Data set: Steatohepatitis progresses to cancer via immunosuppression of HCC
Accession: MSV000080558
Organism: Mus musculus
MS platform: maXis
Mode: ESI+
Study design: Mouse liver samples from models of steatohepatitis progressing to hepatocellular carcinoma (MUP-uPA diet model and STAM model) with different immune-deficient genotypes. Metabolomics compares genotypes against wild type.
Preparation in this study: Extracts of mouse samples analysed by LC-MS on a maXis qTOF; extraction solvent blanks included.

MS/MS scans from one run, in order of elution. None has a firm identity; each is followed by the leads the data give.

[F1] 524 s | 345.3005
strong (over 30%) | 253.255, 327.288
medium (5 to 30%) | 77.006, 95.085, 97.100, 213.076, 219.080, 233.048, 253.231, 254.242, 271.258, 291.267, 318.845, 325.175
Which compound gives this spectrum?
Probably MG 17:0, C20H40O4, as [M+H]+.

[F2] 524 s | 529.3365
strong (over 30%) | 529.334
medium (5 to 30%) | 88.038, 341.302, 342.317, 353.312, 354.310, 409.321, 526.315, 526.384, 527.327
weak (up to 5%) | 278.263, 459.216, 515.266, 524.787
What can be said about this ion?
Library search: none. Formula: undetermined.

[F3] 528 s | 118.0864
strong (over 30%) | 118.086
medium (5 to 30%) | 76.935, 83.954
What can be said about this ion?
The ion is C5H12NO2+. This scan alone may not settle the call.

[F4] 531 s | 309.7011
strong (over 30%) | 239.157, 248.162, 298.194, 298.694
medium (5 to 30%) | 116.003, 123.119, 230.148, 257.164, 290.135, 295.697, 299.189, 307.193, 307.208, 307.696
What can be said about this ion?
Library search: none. Formula: undetermined.

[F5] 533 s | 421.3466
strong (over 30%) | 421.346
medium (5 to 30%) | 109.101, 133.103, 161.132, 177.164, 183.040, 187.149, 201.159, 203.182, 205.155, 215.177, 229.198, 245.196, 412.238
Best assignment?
Best ion formula, uncertain: C30H45O+.

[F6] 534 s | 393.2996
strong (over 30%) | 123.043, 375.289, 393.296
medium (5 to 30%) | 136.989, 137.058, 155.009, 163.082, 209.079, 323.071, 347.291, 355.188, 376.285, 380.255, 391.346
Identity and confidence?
The ion is C24H41O4+.

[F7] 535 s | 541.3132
strong (over 30%) | 131.070 [C6H11O3+], 313.274 [C19H37O3+]
medium (5 to 30%) | 132.074, 145.086 [C7H13O3+], 313.230, 314.275, 505.290 [C25H46O8P+ (2 H2O lost)], 538.388, 539.378
weak (up to 5%) | 138.002, 369.311, 512.795, 523.307, 538.464
What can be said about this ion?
Best ion formula, uncertain: C25H50O10P+.

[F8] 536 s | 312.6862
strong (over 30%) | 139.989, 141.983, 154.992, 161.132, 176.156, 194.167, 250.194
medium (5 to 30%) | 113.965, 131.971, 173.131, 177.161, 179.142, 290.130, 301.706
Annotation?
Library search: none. Formula: undetermined.
